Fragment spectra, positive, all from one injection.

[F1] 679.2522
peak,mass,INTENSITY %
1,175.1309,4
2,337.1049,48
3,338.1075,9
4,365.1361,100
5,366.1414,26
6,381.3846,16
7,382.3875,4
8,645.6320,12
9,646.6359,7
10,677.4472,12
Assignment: Not annotated. RT = 9.1 min

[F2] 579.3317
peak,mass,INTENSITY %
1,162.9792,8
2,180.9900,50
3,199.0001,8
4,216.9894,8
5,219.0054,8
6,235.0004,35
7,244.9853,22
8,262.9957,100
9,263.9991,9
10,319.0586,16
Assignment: Ion C28H52O10P+, likely [M+H]+ of C28H51O10P; structure open. A better scan would help confirm this. RT = 8.2 min.
Structure candidates for C28H51O10P [M+H]+, most likely first: CCCCOC(=O)CC(C(=O)OCCCC)P(=O)(OCCCC)C(CC(=O)OCCCC)C(=O)OCCCC (in silico) 13% | other 87%

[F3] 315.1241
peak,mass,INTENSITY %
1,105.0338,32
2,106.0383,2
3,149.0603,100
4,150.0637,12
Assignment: [M+H]+ of C18H18O5; probably Diethylene glycol dibenzoate, O=C(OCCOCCOC(=O)c1ccccc1)c1ccccc1 or a near isomer. RT = 8.0 min.
Structure candidates for C18H18O5 [M+H]+, most likely first: Diethylene glycol dibenzoate, O=C(OCCOCCOC(=O)c1ccccc1)c1ccccc1 42% | other 58%

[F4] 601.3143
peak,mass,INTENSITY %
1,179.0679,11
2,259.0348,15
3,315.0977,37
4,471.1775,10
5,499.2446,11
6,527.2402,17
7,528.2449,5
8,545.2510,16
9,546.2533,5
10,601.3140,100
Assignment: Neutral losses: C4H8 to 545.2510. Ion C28H51NaO10P+, likely [M+Na]+ of C28H51O10P; structure open. A better scan would help confirm this. RT = 8.2 min

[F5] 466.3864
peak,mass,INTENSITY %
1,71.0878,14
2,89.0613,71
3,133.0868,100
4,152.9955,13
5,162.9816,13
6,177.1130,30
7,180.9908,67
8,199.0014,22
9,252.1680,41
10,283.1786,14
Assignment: Low-mass fragments fit 89.0613 C4H9O2+. RT = 7.5 min

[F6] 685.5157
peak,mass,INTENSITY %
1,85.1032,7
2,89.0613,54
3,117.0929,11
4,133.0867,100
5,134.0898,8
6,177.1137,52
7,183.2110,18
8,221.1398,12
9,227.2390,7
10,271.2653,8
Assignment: Tentatively CCCCCCCCCCCCCOCCOCCOCCOCCOCCOCCOCCOCCOCCOCCOCCO or a related isomer (C35H72O12, [M+H]+). Class: Organooxygen compounds. RT = 7.4 min.
Structure candidates for C35H72O12 [M+H]+, most likely first: CCCCCCCCCCCCCOCCOCCOCCOCCOCCOCCOCCOCCOCCOCCOCCO 42% | CC(C)CCCCCCCCCCOCCOCCOCCOCCOCCOCCOCCOCCOCCOCCOCCO 5% | other 53%

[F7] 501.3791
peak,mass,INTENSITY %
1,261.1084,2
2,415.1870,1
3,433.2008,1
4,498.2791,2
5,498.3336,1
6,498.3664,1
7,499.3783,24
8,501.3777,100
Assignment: Tentative composition C26H54NaO7+. This ion alone may not settle the call. RT = 8.1 min

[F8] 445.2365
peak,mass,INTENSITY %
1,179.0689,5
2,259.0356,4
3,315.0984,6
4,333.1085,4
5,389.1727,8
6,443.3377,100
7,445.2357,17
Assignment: Tentative composition C20H39NaO7P+. Some main peaks are unassigned, so the spectrum may be mixed. RT = 7.5 min

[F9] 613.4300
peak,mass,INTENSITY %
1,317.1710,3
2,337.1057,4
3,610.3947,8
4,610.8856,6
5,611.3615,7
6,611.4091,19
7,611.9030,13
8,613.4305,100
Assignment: Ion formula C32H62NaO9+; adduct and structure open. This ion alone may not settle the call. RT = 8.6 min

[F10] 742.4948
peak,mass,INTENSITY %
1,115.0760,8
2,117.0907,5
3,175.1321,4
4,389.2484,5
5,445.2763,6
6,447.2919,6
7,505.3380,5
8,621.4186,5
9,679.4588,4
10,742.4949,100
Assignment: Formula candidates: C40H72NO9S+, score 0.17. RT = 9.5 min

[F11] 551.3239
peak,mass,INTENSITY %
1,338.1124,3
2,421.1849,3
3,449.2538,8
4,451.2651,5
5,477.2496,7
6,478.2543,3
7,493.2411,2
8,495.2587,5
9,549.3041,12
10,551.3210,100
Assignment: Neutral losses: C4H8 to 495.2587. RT = 8.4 min

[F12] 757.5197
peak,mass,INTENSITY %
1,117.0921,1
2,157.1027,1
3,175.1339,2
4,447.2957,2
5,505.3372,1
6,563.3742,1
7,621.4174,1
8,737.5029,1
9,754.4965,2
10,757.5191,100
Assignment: Tentative composition C42H75N2NaO6P+. This ion alone may not settle the call. RT = 9.4 min

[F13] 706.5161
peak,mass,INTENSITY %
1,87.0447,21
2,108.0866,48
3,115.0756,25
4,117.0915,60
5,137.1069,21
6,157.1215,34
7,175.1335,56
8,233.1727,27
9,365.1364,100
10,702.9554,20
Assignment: Tentative composition C41H73NO6P+. This ion alone may not settle the call. RT = 9.2 min

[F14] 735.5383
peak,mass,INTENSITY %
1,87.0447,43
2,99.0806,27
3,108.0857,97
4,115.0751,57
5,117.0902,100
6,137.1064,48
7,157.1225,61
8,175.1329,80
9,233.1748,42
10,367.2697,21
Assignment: Tentative composition C42H76N2O6P+. A better scan would help confirm this. RT = 9.4 min

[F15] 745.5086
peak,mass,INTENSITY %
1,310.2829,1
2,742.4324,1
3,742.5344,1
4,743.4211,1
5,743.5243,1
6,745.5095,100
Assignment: Tentative composition C38H74NaO12+. This ion alone may not settle the call. RT = 8.4 min

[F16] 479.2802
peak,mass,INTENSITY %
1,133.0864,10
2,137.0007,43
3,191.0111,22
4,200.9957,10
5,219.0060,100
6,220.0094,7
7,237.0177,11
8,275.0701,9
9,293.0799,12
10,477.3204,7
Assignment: Formula candidates: C23H44O8P+, score 0.16. RT = 7.4 min

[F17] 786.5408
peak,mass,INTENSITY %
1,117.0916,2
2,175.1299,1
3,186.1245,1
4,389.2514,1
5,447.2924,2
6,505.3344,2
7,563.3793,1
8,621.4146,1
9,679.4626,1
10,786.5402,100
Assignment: Tentative composition C44H78NNaO7P+. This ion alone may not settle the call. RT = 9.6 min

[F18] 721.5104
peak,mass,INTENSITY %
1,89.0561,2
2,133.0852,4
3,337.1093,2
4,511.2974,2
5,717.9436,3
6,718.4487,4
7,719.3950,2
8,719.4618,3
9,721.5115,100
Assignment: Tentative composition C36H74NaO12+. This ion alone may not settle the call. RT = 7.9 min

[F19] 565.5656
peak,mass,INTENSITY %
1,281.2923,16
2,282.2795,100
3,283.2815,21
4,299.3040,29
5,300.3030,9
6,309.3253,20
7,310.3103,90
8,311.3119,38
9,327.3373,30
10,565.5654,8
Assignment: [M+H]+ of C36H72N2O2; probably N-[2-(hexadecanoylamino)ethyl]octadecanamide, CCCCCCCCCCCCCCCCCC(=O)NCCNC(=O)CCCCCCCCCCCCCCC or a near isomer. Class: Fatty Acyls. RT = 9.1 min.
Structure candidates for C36H72N2O2 [M+H]+, most likely first: N-[2-(hexadecanoylamino)ethyl]octadecanamide, CCCCCCCCCCCCCCCCCC(=O)NCCNC(=O)CCCCCCCCCCCCCCC 73% | other 27%

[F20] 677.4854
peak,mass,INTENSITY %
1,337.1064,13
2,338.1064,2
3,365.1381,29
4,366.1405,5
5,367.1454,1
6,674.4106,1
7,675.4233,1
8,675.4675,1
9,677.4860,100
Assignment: Tentative composition C34H70NaO11+. This ion alone may not settle the call. RT = 7.8 min

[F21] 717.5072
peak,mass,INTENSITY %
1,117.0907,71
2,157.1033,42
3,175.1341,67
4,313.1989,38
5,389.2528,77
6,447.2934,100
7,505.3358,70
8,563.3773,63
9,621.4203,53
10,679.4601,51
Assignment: Formula candidates: C46H69O6+, score 0.20. RT = 9.2 min

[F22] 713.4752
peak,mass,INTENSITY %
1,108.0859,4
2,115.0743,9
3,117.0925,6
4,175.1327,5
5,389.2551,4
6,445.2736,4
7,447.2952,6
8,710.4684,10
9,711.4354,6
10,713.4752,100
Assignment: No annotation. RT = 9.3 min

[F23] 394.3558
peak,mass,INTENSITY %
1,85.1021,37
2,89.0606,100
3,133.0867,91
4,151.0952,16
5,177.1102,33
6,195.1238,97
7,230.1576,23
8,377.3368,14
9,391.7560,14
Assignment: Tentatively 2-[2-[2-(2-tridecoxyethoxy)ethoxy]ethoxy]ethanol, CCCCCCCCCCCCCOCCOCCOCCOCCO or a related isomer (C21H44O5, [M+NH4]+). RT = 7.6 min.
Structure candidates for C21H44O5 [M+NH4]+, most likely first: 2-[2-[2-(2-tridecoxyethoxy)ethoxy]ethoxy]ethanol, CCCCCCCCCCCCCOCCOCCOCCOCCO 62% | other 38%

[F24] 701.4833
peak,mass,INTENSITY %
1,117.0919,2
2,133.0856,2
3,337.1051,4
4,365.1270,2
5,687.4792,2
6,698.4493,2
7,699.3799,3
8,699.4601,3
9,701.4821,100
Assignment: Tentative composition C36H70NaO11+. A better scan would help confirm this. RT = 8.5 min

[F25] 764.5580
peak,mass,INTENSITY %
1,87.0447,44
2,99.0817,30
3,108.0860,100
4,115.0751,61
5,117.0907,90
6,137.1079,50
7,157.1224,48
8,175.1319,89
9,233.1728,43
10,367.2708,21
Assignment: Tentative composition C44H79NO7P+. A better scan would help confirm this. RT = 9.6 min

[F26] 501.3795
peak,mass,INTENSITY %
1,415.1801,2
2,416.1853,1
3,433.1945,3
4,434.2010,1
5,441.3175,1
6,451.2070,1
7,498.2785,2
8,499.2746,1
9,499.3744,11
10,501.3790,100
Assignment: Tentative composition C26H54NaO7+. This ion alone may not settle the call. RT = 7.8 min

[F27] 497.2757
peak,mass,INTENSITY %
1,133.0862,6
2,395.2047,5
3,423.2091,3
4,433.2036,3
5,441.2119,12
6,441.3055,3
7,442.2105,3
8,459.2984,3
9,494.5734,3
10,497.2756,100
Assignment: Neutral losses: C4H8 to 441.2119. Tentative composition C24H42NaO9+. A better scan would help confirm this. RT = 7.7 min

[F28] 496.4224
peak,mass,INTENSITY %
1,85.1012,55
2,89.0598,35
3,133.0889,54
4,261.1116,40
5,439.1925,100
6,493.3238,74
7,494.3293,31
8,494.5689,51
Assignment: Tentative composition C26H58NO7+. A better scan would help confirm this. RT = 8.0 min

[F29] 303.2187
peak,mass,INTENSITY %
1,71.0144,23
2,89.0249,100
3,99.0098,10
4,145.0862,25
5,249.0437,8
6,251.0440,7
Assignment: Tentatively dibutyl 2-butoxybutanedioate, CCCCOC(=O)CC(OCCCC)C(=O)OCCCC (C16H30O5, [M+H]+). A better scan would help confirm this. RT = 7.4 min.
Structure candidates for C16H30O5 [M+H]+, most likely first: dibutyl 2-butoxybutanedioate, CCCCOC(=O)CC(OCCCC)C(=O)OCCCC 51% | bis(2-methylpropyl) 2-(2-methylpropoxy)butanedioate, CC(C)COC(=O)CC(OCC(C)C)C(=O)OCC(C)C 8% | other 41%

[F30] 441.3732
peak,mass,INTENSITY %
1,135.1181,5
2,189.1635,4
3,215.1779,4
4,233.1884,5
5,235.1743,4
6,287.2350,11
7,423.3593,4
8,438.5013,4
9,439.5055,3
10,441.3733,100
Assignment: Neutral losses: H2O to 423.3593. [M+H]+ of C30H48O2; probably 11-oxo-alpha-amyrin, CC1CCC2(C)CCC3(C)C(=CC(=O)C4C5(C)CCC(O)C(C)(C)C5CCC43C)C2C1C or a near isomer. Class: Prenol lipids. RT = 8.9 min.
Structure candidates for C30H48O2 [M+H]+, most likely first: 11-oxo-alpha-amyrin, CC1CCC2(C)CCC3(C)C(=CC(=O)C4C5(C)CCC(O)C(C)(C)C5CCC43C)C2C1C 20% | 11-oxo-beta-amyrin, CC1(C)CCC2(C)CCC3(C)C(=CC(=O)C4C5(C)CCC(O)C(C)(C)C5CCC43C)C2C1 15% | other 65%

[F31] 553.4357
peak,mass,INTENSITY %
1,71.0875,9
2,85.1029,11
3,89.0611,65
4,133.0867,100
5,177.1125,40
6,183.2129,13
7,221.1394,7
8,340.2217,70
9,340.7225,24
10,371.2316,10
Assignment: Ion C29H61O9+, likely [M+H]+ of C29H60O9; structure open. Class: Organooxygen compounds. A better scan would help confirm this. RT = 7.5 min.
Structure candidates for C29H60O9 [M+H]+, most likely first: CCCCCCCCCCCCCOCCOCCOCCOCCOCCOCCOCCOCCO 17% | other 83%

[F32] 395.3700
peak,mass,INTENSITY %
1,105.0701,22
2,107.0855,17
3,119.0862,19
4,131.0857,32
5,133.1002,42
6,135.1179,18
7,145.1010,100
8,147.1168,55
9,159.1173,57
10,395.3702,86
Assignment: Tentative composition C29H47+. Class: Steroids and steroid derivatives. RT = 7.9 min.
Structure candidates, most likely first: Ikshusterol, CCC(CCC(C)C1CCC2C3C(O)C=C4CC(O)CCC4(C)C3CCC12C)C(C)C as [M+H-2H2O]+ 19% | Stigmast-4-ene-3,6-diol, CCC(CCC(C)C1CCC2C3CC(O)C4=CC(O)CCC4(C)C3CCC12C)C(C)C as [M+H-2H2O]+ 4% | CCC(CCC(C)C1CCC2C3C=CC4=CC=CCC4(C)C3CCC12C)C(C)C as [M+H]+ 4% | other 73%

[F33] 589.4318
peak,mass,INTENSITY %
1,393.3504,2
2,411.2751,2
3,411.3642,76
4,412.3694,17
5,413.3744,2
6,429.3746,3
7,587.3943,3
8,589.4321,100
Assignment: Ion C30H62NaO9+, likely [M+Na]+ of C30H62O9; structure open. This ion alone may not settle the call. RT = 8.0 min

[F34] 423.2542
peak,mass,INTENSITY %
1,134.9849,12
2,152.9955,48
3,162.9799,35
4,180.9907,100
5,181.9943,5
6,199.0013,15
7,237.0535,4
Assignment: Tentatively dibutyl 2-dibutoxyphosphorylbutanedioate, CCCCOC(=O)CC(C(=O)OCCCC)P(=O)(OCCCC)OCCCC (C20H39O7P, [M+H]+). A better scan would help confirm this. RT = 7.5 min.
Structure candidates for C20H39O7P [M+H]+, most likely first: dibutyl 2-dibutoxyphosphorylbutanedioate, CCCCOC(=O)CC(C(=O)OCCCC)P(=O)(OCCCC)OCCCC 57% | other 43%

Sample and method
Source: Homo sapiens
Acquired on: maXis
Preparation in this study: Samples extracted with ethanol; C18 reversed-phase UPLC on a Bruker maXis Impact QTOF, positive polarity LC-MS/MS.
Method: C18 RP-UPLC maXis Impact positive mode
Clinical group: healthy late preterm infant
Material: skin swab
Keywords: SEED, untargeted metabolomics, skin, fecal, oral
